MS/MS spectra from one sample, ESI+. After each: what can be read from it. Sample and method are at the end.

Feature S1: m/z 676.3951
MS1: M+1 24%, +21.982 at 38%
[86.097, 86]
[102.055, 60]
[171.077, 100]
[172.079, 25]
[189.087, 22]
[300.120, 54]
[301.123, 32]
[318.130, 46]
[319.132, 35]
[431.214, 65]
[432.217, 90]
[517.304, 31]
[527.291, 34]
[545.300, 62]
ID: Likely formula C30H54N6O11 ([M+H]+, ion C30H55N6O11+). Class: Carboxylic acids and derivatives. What was isolated is the M+1 isotope of that ion. Confidence 0.83. Elutes at 10.9 min. CE 30.

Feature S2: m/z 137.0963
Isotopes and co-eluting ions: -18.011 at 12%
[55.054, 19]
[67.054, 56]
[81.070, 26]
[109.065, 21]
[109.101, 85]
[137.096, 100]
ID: Likely formula C9H12O ([M+H]+, ion C9H13O+). Confidence 0.72. Elutes at 10.9 min. CE 30.
Peak formulas, by exact mass: 137.096 C9H13O+ (precursor) | 109.101 C8H13+ loss of CO | 109.065 C7H9O+ loss of C2H4 | 81.070 C6H9+ loss of C3H4O | 67.054 C5H7+ loss of C4H6O | 55.054 C4H7+ loss of C5H6O
Structure candidates for C9H12O [M+H]+, most likely first: 2,2,5,5-tetramethylcyclopent-3-yn-1-one, CC1(C)C#CC(C)(C)C1=O (7%) | 4,7-dimethylbicyclo[3.2.0]hept-3-en-6-one, CC1=CCC2C(C)C(=O)C12 (7%) | 6,6-dimethylcyclohexa-1,3-diene-1-carbaldehyde, CC1(C)CC=CC=C1C=O (6%) | cyclonona-2,8-dien-1-one, O=C1C=CCCCCC=C1 (6%) | other (74%)

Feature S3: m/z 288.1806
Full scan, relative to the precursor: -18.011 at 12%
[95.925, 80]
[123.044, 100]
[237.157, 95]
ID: Tentative composition C14H26NO5+. Confidence 0.61. Elutes at 11.0 min. CE 30.
Peak formulas, by exact mass: 123.044 C7H7O2+

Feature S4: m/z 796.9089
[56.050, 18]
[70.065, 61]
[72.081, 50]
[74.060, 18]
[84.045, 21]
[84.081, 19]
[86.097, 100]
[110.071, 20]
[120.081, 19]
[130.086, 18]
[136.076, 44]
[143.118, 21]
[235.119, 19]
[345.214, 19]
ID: Fragments with one fitting formula: 143.118 C7H15N2O+, 136.076 C8H10NO+, 130.086 C6H12NO2+, 120.081 C8H10N+, 110.071 C5H8N3+, 86.097 C5H12N+, 84.081 C5H10N+, 84.045 C4H6NO+, 74.060 C3H8NO+, 72.081 C4H10N+, 70.065 C4H8N+, 56.050 C3H6N+. Commonly read as 136.076 (tyrosine immonium), 120.081 (phenylalanine immonium), 110.071 (histidine immonium), though other structures fit. Elutes at 11.1 min. CE 30.

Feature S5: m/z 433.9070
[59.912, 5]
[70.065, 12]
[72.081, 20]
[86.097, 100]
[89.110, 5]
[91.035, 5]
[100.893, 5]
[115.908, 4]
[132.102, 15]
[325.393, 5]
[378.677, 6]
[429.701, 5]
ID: Fragments with one fitting formula: 132.102 C6H14NO2+, 86.097 C5H12N+, 72.081 C4H10N+, 70.065 C4H8N+. Commonly read as 86.097 (leucine or isoleucine immonium), though other structures fit. The spectrum may be mixed. Elutes at 11.1 min. CE 30.

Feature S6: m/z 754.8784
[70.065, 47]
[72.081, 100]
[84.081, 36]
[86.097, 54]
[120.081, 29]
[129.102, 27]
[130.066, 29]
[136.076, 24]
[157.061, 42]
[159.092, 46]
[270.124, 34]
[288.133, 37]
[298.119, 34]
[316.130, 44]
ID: Fragments with one fitting formula: 159.092 C10H11N2+, 157.061 C6H9N2O3+, 136.076 C8H10NO+, 130.066 C9H8N+, 129.102 C6H13N2O+, 120.081 C8H10N+, 86.097 C5H12N+, 84.081 C5H10N+, 72.081 C4H10N+, 70.065 C4H8N+. Commonly read as 159.092 (tryptophan immonium), 136.076 (tyrosine immonium), 130.066 (indole methylene), though other structures fit. Elutes at 11.1 min. CE 30.

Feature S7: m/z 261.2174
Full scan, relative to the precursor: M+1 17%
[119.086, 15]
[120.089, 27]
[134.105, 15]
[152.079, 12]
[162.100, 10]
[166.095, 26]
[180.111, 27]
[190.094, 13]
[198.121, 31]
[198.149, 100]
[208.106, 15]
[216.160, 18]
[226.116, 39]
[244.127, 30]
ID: Neutral losses: C2H7N to 216.160. Elutes at 11.2 min. CE 30.

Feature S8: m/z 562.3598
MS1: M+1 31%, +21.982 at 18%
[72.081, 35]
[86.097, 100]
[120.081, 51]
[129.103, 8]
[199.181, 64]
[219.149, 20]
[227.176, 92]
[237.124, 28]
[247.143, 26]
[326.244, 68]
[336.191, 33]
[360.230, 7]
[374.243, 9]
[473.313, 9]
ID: [M+H]+ of C29H47N5O6; a weak lead is CCC(C)C(NC(=O)C(CC(C)C)NC(=O)CNC(=O)C(N)CC(C)C)C(=O)NC(Cc1ccccc1)C(=O)O or something close to it. Confidence 0.52. Elutes at 11.2 min. CE 30.
Peak formulas, by exact mass: 473.313 C26H41N4O4+ loss of C3H7NO2 | 336.191 C17H26N3O4+ | 326.244 C17H32N3O3+ | 247.143 C12H17N5O+• | 237.124 C12H17N2O3+ | 227.176 C12H23N2O2+ | 219.149 C13H19N2O+ | 199.181 C11H23N2O+ | 129.103 C6H13N2O+ | 120.081 C8H10N+ | 86.097 C5H12N+ | 72.081 C4H10N+

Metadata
Acquired on: Thermo Q Exactive Orbitrap
Run type: pooled QC
Run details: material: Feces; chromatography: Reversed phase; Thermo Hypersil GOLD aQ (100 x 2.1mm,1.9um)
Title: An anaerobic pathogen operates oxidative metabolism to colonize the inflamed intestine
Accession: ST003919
